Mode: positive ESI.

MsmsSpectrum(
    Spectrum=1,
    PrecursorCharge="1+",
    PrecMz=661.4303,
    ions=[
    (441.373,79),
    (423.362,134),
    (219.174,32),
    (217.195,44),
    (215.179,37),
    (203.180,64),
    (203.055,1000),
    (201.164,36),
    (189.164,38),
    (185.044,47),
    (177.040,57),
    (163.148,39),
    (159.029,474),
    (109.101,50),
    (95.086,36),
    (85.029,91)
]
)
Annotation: Tentative formulas, best first: C38H61O9+, score 0.67. If right, neutral C38H60O9, [M+H]+. If C38H61O9+: fragments: 441.373 C30H49O2+, 423.362 C30H47O+, 217.195 C16H25+, 203.180 C15H23+, 203.055 C8H11O6+, 185.044 C8H9O5+, 177.040 C6H9O6+, 159.029 C6H7O5+, 109.101 C8H13+, 85.029 C4H5O2+. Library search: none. RT = 6.9 min

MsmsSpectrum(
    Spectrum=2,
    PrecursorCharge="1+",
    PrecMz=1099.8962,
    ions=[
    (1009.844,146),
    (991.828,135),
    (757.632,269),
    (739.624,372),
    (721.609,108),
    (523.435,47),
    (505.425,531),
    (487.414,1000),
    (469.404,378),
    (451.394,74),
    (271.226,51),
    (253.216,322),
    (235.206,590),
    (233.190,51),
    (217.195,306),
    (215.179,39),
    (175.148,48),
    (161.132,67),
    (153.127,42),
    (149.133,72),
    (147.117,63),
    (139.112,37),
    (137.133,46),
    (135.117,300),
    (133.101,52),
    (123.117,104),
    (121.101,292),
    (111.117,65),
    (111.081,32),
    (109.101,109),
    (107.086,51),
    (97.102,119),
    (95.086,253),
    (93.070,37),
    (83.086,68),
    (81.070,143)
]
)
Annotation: By mass alone: 161.132 C12H17+, 149.133 C11H17+, 147.117 C11H15+, 135.117 C10H15+, 133.101 C10H13+, 123.117 C9H15+, 121.101 C9H13+, 111.117 C8H15+, 109.101 C8H13+, 107.086 C8H11+, 97.102 C7H13+, 95.086 C7H11+, 83.086 C6H11+, 81.070 C6H9+. No formula scored well. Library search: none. RT = 8.4 min

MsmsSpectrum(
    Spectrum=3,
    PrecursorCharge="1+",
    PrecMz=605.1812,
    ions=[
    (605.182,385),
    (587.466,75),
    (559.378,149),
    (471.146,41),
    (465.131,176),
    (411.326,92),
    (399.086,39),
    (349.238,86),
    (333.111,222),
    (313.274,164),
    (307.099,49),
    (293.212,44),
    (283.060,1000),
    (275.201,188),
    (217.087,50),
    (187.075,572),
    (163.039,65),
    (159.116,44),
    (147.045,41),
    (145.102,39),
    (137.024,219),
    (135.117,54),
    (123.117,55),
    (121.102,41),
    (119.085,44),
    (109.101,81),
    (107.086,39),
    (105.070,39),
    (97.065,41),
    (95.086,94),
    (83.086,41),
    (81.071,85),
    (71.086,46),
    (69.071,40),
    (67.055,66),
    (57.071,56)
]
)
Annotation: By mass alone: 135.117 C10H15+, 123.117 C9H15+, 109.101 C8H13+, 95.086 C7H11+, 81.071 C6H9+, 67.055 C5H7+. No formula scored well. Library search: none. RT = 7.4 min

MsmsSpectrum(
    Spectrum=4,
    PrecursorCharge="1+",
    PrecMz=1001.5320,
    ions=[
    (615.390,49,"C36H55O8+"),
    (597.378,96,"C36H53O7+"),
    (579.369,116,"C36H51O6+"),
    (517.386,44,"C39H49+"),
    (499.377,116,"C32H51O4+"),
    (481.368,192,"C32H49O3+"),
    (463.359,47,"C32H47O2+"),
    (439.357,771,"C30H47O2+"),
    (421.347,1000,"C30H45O+"),
    (403.334,195),
    (391.335,53,"C29H43+"),
    (365.321,491,"C27H41+"),
    (253.195,49,"C19H25+"),
    (243.211,79,"C18H27+"),
    (229.195,64,"C17H25+"),
    (217.195,89,"C16H25+"),
    (215.179,102,"C16H23+"),
    (205.159,48,"C14H21O+"),
    (203.180,242,"C15H23+"),
    (201.164,160,"C15H21+"),
    (191.180,61,"C14H23+"),
    (189.163,79),
    (187.148,83,"C14H19+"),
    (177.164,111,"C13H21+"),
    (175.148,64,"C13H19+"),
    (163.148,77,"C12H19+"),
    (161.132,47,"C12H17+"),
    (159.117,50,"C12H15+"),
    (145.101,46,"C11H13+"),
    (141.019,137,"C6H5O4+"),
    (133.101,48,"C10H13+"),
    (129.055,123,"C6H9O3+"),
    (111.044,45,"C6H7O2+"),
    (109.102,74,"C8H13+"),
    (85.029,209,"C4H5O2+"),
    (71.050,60,"C4H7O+")
]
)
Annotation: [M+H]+ of C50H80O20; a weak lead is CC(=O)OC1CC2(C)C(=CCC3C4(C)CCC(OC5OC(C(=O)O)C(O)C(OC6OC(CO)C(O)C(O)C6O)C5O)C(C)(C)C4CCC32C)C2CC(C)(C)CC(O)C12COC1OC(C)C(O)C(O)C1O or something close to it. (p = 0.50). RT = 7.4 min

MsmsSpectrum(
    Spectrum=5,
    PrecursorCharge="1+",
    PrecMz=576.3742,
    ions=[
    (576.374,475,"precursor"),
    (414.321,1000,"C23H44NO5+"),
    (407.293,34),
    (396.312,181,"C23H42NO4+"),
    (368.317,114,"C22H42NO3+"),
    (350.307,35),
    (320.134,33),
    (239.238,37),
    (158.081,303,"C7H12NO3+"),
    (135.117,37),
    (128.071,58,"C6H10NO2+"),
    (123.117,34),
    (112.076,38),
    (109.101,83,"C8H13+"),
    (99.081,37),
    (97.102,55,"C7H13+"),
    (96.090,35),
    (95.086,123,"C7H11+"),
    (93.071,32),
    (85.102,46,"C6H13+"),
    (83.086,94,"C6H11+"),
    (82.074,38),
    (81.071,127,"C6H9+"),
    (71.086,64,"C5H11+"),
    (69.071,68,"C5H9+"),
    (67.055,75,"C5H7+"),
    (57.071,74,"C4H9+")
]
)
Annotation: C29H54NO10+; most likely C29H53NO10 as [M+H]+. No structure assigned. (p = 0.71). RT = 7.3 min

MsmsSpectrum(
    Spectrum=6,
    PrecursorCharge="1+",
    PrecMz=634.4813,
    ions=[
    (634.484,44,"precursor"),
    (616.489,82),
    (553.403,120,"C39H53O2+ loss of C2H11NO2"),
    (423.362,941,"C30H47O+"),
    (405.351,1000,"C30H45+"),
    (327.269,150,"C23H35O+"),
    (313.253,47,"C22H33O+"),
    (309.256,50),
    (297.258,62,"C22H33+"),
    (285.221,69,"C20H29O+"),
    (269.226,48,"C20H29+"),
    (267.211,82,"C20H27+"),
    (255.211,70,"C19H27+"),
    (219.174,135,"C15H23O+"),
    (217.193,220),
    (217.159,885,"C15H21O+"),
    (215.179,58,"C16H23+"),
    (213.163,44,"C16H21+"),
    (203.179,100,"C15H23+"),
    (201.164,162,"C15H21+"),
    (199.147,72,"C15H19+"),
    (191.180,137,"C14H23+"),
    (189.163,114),
    (177.164,47,"C13H21+"),
    (175.147,44),
    (151.148,53,"C11H19+"),
    (149.132,45,"C11H17+"),
    (133.101,57,"C10H13+"),
    (131.049,84,"C9H7O+"),
    (123.117,82,"C9H15+"),
    (121.102,140,"C9H13+"),
    (109.101,133,"C8H13+"),
    (107.086,66,"C8H11+"),
    (95.086,153,"C7H11+"),
    (81.070,83,"C6H9+"),
    (69.070,47,"C5H9+")
]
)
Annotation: C41H64NO4+; most likely C41H60O4 as [M+NH4]+. No structure assigned. (p = 0.81). RT = 7.6 min

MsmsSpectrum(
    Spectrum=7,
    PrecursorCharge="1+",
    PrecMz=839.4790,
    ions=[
    (457.368,33),
    (439.357,273,"C30H47O2+"),
    (421.346,133,"C30H45O+"),
    (381.316,34),
    (273.222,35),
    (245.190,41,"C17H25O+"),
    (203.180,34),
    (203.055,1000,"C8H11O6+"),
    (185.044,176,"C8H9O5+"),
    (159.029,205,"C6H7O5+"),
    (97.029,36),
    (85.029,86,"C4H5O2+")
]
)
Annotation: C44H71O15+; most likely C44H70O15 as [M+H]+. No structure assigned. A better scan would help confirm this. (p = 0.85). RT = 7.2 min

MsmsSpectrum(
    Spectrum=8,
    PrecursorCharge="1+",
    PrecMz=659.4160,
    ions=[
    (439.356,96,"C30H47O2+"),
    (421.347,79,"C30H45O+"),
    (245.191,73,"C17H25O+"),
    (203.055,1000,"C8H11O6+"),
    (185.045,56,"C8H9O5+"),
    (177.040,61,"C6H9O6+"),
    (159.029,560,"C6H7O5+"),
    (85.029,106,"C4H5O2+")
]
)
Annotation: Ion formula probably C38H59O9+. (p = 0.80). RT = 7.2 min

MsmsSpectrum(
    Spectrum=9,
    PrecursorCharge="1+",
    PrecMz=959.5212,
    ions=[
    (746.186,79),
    (670.492,75),
    (615.388,65,"C36H55O8+"),
    (457.369,720,"C30H49O3+"),
    (439.357,1000,"C30H47O2+"),
    (421.345,102,"C30H45O+"),
    (399.324,268,"C27H43O2+"),
    (336.766,64),
    (303.234,63),
    (263.202,63),
    (251.201,216,"C16H27O2+"),
    (249.184,63,"C16H25O2+"),
    (237.184,152,"C15H25O2+"),
    (233.190,147,"C16H25O+"),
    (223.169,120,"C14H23O2+"),
    (219.174,88,"C15H23O+"),
    (215.179,136,"C16H23+"),
    (207.174,93,"C14H23O+"),
    (205.159,107,"C14H21O+"),
    (203.179,97,"C15H23+"),
    (201.163,84),
    (191.180,77,"C14H23+"),
    (189.164,211),
    (175.148,87,"C13H19+"),
    (163.060,86,"C6H11O5+"),
    (159.117,64,"C12H15+"),
    (159.029,70,"C6H7O5+"),
    (149.132,135,"C11H17+"),
    (147.066,130,"C6H11O4+"),
    (141.018,268,"C6H5O4+"),
    (129.055,167,"C6H9O3+"),
    (109.101,88,"C8H13+"),
    (97.029,65,"C5H5O2+"),
    (95.086,88,"C7H11+"),
    (85.029,302,"C4H5O2+"),
    (71.050,99,"C4H7O+")
]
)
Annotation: [M+H]+ of C48H78O19; a weak lead is soyasaponin A3, CC1OC(OC2C(OC3C(OC4CCC5(C)C(CCC6(C)C5CC=C5C7CC(C)(C)C(O)C(O)C7(C)CCC56C)C4(C)CO)OC(C(=O)O)C(O)C3O)OC(CO)C(O)C2O)C(O)C(O)C1O or something close to it. (p = 0.52). RT = 7.2 min.
Possible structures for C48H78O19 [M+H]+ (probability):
  CC1OC(OC2C(OC3C(OC4CCC5(C)C(CCC6(C)C5CC=C5C7CC(C)(CO)CC(O)C7(C)CCC56C)C4(C)CO)OC(C(=O)O)C(O)C3O)OC(CO)C(O)C2O)C(O)C(O)C1O, p=0.20
  soyasaponin A3, CC1OC(OC2C(OC3C(OC4CCC5(C)C(CCC6(C)C5CC=C5C7CC(C)(C)C(O)C(O)C7(C)CCC56C)C4(C)CO)OC(C(=O)O)C(O)C3O)OC(CO)C(O)C2O)C(O)C(O)C1O, p=0.10
  something else, p=0.70

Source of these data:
Source: Arachis hypogaea
Instrument: Orbitrap Fusion
Study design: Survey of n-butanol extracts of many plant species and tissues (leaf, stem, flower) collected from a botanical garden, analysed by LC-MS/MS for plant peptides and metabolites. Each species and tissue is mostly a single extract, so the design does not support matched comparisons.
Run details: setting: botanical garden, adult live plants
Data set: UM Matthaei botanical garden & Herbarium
